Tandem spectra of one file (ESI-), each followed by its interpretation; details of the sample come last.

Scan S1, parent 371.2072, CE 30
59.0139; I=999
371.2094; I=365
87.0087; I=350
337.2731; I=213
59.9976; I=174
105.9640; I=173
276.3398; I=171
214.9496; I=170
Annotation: Ion formula C19H31O7-; adduct and structure open. A better scan would help confirm this. (p = 0.91) The spectrum may be mixed. It comes off at 13.4 min.
Peak assignments: 59.0139 C2H3O2- | 87.0087 C3H3O3- | 371.2094 C19H31O7- precursor

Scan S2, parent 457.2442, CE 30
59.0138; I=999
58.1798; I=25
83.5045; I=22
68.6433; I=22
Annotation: Ion formula probably C23H37O9-. (p = 0.66) The spectrum may be mixed. It comes off at 13.4 min.
Peak assignments: 59.0138 C2H3O2-

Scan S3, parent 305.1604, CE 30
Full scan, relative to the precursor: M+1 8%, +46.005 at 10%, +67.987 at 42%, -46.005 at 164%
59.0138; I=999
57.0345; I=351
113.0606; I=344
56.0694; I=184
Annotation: Ion formula probably C14H25O7-. (p = 0.57). It comes off at 13.4 min.
Peak assignments: 57.0345 C3H5O- | 59.0138 C2H3O2- | 113.0606 C6H9O2-

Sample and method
Sample origin: Caenorhabditis elegans
MS platform: Thermo Orbitrap ID-X Tribrid
Medium: NGM plates with OP50, 51 mM NaCl
Genotype: wild type
Material: whole worms (day 1 adults)
Time: day 1 adult
Method: negative mode lipidomics, C18
Run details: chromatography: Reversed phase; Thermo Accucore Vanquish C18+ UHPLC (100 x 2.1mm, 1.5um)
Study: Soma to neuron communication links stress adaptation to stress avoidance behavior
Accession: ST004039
